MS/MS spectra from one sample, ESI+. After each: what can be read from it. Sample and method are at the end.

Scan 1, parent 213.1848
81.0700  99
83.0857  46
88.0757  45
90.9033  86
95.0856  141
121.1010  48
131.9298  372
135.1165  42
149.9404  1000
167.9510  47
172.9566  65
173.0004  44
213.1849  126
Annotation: Ion C13H25O2+, likely [M+H]+ of C13H24O2; structure open. Some main peaks are unassigned, so the spectrum may be mixed. It comes off at 5.4 min.

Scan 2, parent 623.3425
54.9689  38
65.0586  40
147.1169  67 C11H15+
159.1170  173 C12H15+
161.1324  73 C12H17+
222.0442  46
255.2109  1000 C19H27+
273.2222  102 C19H29O+
605.6369  54
Annotation: Ion C33H51O11+, likely [M+H]+ of C33H50O11; structure open. Class: Steroids and steroid derivatives. It comes off at 5.4 min.
Ranked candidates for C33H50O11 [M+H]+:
CC1C2C(CC3C4CCC5CC(OC6OC(C(=O)O)C(O)C(O)C6O)CCC5(C)C4CCC32C)OC12CCC(C(=O)O)CO2 (in silico) 14%
not listed 86%

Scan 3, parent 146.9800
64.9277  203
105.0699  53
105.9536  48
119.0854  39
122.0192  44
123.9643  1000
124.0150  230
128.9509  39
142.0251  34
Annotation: Reads as inorganic or metal-containing ion. A better scan would help confirm this. It comes off at 5.4 min.

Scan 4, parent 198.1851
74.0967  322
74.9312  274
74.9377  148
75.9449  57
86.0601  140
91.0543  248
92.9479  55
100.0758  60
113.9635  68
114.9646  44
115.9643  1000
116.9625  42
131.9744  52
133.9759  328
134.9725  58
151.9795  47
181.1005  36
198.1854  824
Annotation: The ion is C12H24NO+. A better scan would help confirm this. Some main peaks are unassigned, so the spectrum may be mixed. It comes off at 5.5 min.

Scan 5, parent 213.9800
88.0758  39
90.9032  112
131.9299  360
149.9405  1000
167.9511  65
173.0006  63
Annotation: Reads as inorganic or metal-containing ion. It comes off at 5.5 min.

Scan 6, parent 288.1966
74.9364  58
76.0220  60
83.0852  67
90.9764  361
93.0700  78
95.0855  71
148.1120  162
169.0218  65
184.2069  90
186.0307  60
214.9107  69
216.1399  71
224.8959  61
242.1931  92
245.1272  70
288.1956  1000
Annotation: Best ion formula, uncertain: C18H26NO2+. A better scan would help confirm this. It comes off at 5.5 min.

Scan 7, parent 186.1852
50.9576  36
57.0704  70 C4H9+
84.9598  56
88.0214  107
88.0757  170 C4H10NO+ (loss of C7H14)
102.0915  84 C5H12NO+ (loss of C6H12)
186.1852  1000 C11H24NO+ (precursor)
Annotation: [M+H]+ of C11H23NO; a weak lead is undecanamide, CCCCCCCCCCC(N)=O or something close to it. It comes off at 5.5 min.
Ranked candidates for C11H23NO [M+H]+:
undecanamide, CCCCCCCCCCC(N)=O 64%
not listed 36%

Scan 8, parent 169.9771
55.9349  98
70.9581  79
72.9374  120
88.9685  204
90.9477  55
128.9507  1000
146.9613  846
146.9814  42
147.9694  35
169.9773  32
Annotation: Reads as inorganic or metal-containing ion. It comes off at 5.5 min.

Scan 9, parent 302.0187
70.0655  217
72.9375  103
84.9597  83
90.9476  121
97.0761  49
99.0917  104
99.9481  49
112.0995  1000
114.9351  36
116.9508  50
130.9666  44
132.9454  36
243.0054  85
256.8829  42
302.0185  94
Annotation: Reads as inorganic or metal-containing ion. A better scan would help confirm this. It comes off at 5.5 min.

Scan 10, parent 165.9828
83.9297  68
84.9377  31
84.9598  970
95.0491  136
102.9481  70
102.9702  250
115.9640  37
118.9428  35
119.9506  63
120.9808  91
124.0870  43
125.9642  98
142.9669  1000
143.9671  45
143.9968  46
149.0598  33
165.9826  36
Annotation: Reads as inorganic or metal-containing ion. It comes off at 5.6 min.

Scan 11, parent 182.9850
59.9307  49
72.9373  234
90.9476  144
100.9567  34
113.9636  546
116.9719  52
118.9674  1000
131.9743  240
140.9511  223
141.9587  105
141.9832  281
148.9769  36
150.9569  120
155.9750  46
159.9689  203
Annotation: Reads as inorganic or metal-containing ion. It comes off at 5.6 min.

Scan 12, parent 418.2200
117.0548  88 C5H9O3+
119.0855  1000 C9H11+
120.0888  707
121.0922  184
140.0372  39
191.1064  37
Annotation: Best ion formula, uncertain: C23H32NO6+. A better scan would help confirm this. It comes off at 5.6 min.
Ranked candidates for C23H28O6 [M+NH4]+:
CC(=O)OCC(O)COc1ccc(C(C)(C)c2ccc(OCC3CO3)cc2)cc1 29%
not listed 71%

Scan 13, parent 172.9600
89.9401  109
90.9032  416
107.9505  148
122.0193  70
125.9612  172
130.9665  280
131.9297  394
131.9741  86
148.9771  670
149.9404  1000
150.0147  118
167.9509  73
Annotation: Reads as inorganic or metal-containing ion. It comes off at 5.6 min.

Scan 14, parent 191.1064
81.0696  81 C6H9+
95.0856  64 C7H11+ (loss of C5H4O2)
107.0854  132 C8H11+ (loss of C4H4O2)
109.1012  99 C8H13+ (loss of C4H2O2)
121.1010  163 C9H13+ (loss of C3H2O2)
131.0240  59
134.1192  59
135.0800  115 C9H11O+ (loss of C3H4O)
135.1166  279 C10H15+ (loss of C2O2)
149.0233  152
149.9407  106
167.9510  267
170.8021  77
191.1064  1000 C12H15O2+ (precursor)
Annotation: Ion C12H15O2+, likely [M+H]+ of C12H14O2; structure open. It comes off at 5.6 min.
Ranked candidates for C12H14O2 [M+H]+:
Benzyl trans-2-methyl-2-butenoate, CC=C(C)C(=O)OCc1ccccc1 32%
CC1=C(C=O)C=CCC2CCOC2=C1 7%
2-phenylmethoxy-3,6-dihydro-2H-pyran, C1=CCC(OCc2ccccc2)OC1 5%
not listed 56%

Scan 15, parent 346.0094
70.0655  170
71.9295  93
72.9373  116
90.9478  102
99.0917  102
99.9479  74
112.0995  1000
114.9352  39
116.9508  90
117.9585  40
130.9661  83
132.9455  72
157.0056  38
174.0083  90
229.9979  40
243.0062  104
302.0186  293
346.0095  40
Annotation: Small ions: 99.0917 C5H11N2+, 70.0655 C4H8N+. Possible markers: 70.0655 (proline immonium). It comes off at 5.6 min.

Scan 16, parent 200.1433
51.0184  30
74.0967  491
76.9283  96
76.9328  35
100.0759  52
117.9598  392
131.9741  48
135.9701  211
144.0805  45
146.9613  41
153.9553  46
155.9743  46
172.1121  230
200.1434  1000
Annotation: The ion is C14H18N+. A better scan would help confirm this. It comes off at 5.6 min.

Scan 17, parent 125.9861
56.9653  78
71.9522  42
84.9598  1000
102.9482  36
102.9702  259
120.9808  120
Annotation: Probably not a sample metabolite as such: calcium adduct ion, CaC3H4NO2+. It comes off at 5.6 min.

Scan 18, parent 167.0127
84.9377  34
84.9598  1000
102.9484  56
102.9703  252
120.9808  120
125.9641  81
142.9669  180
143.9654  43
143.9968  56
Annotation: Reads as inorganic or metal-containing ion. It comes off at 5.6 min.

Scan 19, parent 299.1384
67.0543  11 C5H7+
83.0854  17 C6H11+
112.1000  31
197.1076  20 C13H13N2+
211.1215  12
212.1300  59 C14H16N2+•
225.1019  69 C14H13N2O+ (loss of C3H6O2)
229.1226  16 C15H17O2+ (loss of C2H2N2O)
239.1172  54 C15H15N2O+ (loss of C2H4O2)
240.1254  72 C15H16N2O+•
254.1180  13 C16H16NO2+ (loss of CH3NO)
255.1507  13
256.1211  16 C15H16N2O2+•
257.1280  39 C15H17N2O2+ (loss of C2H2O)
271.1444  136 C16H19N2O2+ (loss of CO)
272.1467  13
284.1151  23 C16H16N2O3+•
299.1385  1000 C17H19N2O3+ (precursor)
Annotation: Best ion formula, uncertain: C17H19N2O3+. A better scan would help confirm this. It comes off at 5.6 min.

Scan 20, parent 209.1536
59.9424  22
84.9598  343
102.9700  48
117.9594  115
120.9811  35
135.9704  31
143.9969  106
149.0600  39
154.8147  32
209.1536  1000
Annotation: Best ion formula, uncertain: C13H21O2+. A better scan would help confirm this. It comes off at 5.7 min.

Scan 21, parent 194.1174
58.0656  194 C3H8N+
70.9421  63
71.9522  193
88.9524  20
107.0492  46 C7H7O+ (loss of C4H9NO)
111.9683  259
112.9667  28
112.9784  52
129.9790  152
130.9664  22
130.9890  98
135.0440  617 C8H7O2+ (loss of C3H9N)
136.0475  26
148.9771  55
194.1176  1000 C11H16NO2+ (precursor)
Annotation: Ion C11H16NO2+, likely [M]+ of C11H16NO2; structure open. It comes off at 5.7 min.
Ranked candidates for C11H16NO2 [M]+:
(4-carboxyphenyl)methyl-trimethylazanium, C[N+](C)(C)Cc1ccc(C(=O)O)cc1 48%
(3-carboxyphenyl)methyl-trimethylazanium, C[N+](C)(C)Cc1cccc(C(=O)O)c1 3%
not listed 49%

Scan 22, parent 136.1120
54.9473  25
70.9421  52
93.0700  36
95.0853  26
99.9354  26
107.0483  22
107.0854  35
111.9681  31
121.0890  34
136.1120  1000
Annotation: The ion is C9H14N+. It comes off at 5.7 min.

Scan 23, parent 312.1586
69.0701  193 C5H9+
84.0808  43 C5H10N+
84.9598  46
86.0965  58 C5H12N+
112.0756  542 C6H10NO+
131.0492  86 C9H7O+
141.0698  263 C11H9+
169.0648  528 C12H9O+
192.9107  145
197.0592  217 C13H9O2+
199.0754  168 C13H11O2+
227.0488  57
227.0703  1000 C14H11O3+ (loss of C5H11N)
228.0737  47
238.9152  59
248.9001  291
266.9106  211
312.1583  209 C19H22NO3+ (precursor)
Annotation: [M+H]+ of C19H21NO3; best candidate, uncertain: Piperettine, O=C(C=CC=CC=Cc1ccc2c(c1)OCO2)N1CCCCC1. Class: Benzodioxoles. It comes off at 5.8 min.
Ranked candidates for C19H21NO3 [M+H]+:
Piperettine, O=C(C=CC=CC=Cc1ccc2c(c1)OCO2)N1CCCCC1 70%
not listed 30%

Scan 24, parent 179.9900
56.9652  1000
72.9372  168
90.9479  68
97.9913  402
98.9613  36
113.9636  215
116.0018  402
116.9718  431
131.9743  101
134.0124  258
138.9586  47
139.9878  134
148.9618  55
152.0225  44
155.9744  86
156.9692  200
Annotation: Reads as inorganic or metal-containing ion. It comes off at 5.8 min.

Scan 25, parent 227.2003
55.0547  66 C4H7+
67.0546  127 C5H7+
69.0703  77 C5H9+
71.0494  73 C4H7O+
81.0701  287 C6H9+
83.0854  85 C6H11+
90.9766  72
93.0696  102 C7H9+
95.0856  634 C7H11+
97.1009  88 C7H13+
107.0854  121 C8H11+
109.1011  571 C8H13+
113.8477  54
121.1009  105 C9H13+
135.1166  228
174.9473  56
191.1790  83 C14H23+ (loss of 2 H2O)
227.2006  1000 C14H27O2+ (precursor)
Annotation: Ion C14H27O2+, likely [M+H]+ of C14H26O2; structure open. It comes off at 5.8 min.
Ranked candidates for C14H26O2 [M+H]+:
oxacyclopentadecan-8-one, O=C1CCCCCCCOCCCCCC1 6%
14-hydroxytetradec-9-en-2-one, CC(=O)CCCCCCC=CCCCCO 5%
tetradeca-5,9-diene-1,14-diol, OCCCCC=CCCC=CCCCCO 4%
not listed 85%

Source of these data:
Organism: Homo sapiens
Acquired on: Q Exactive
Extract: methanol-water (4:1)
Clinical group: sleep deprivation
Sampling clock time: 17:20
Material: blood plasma
Time: Visit2
Method: C18 positive mode Q Exactive
Data set: ONR Primary - Human-Plasma
Keywords: GNPS, metabolomics, sleep, humans
Accession: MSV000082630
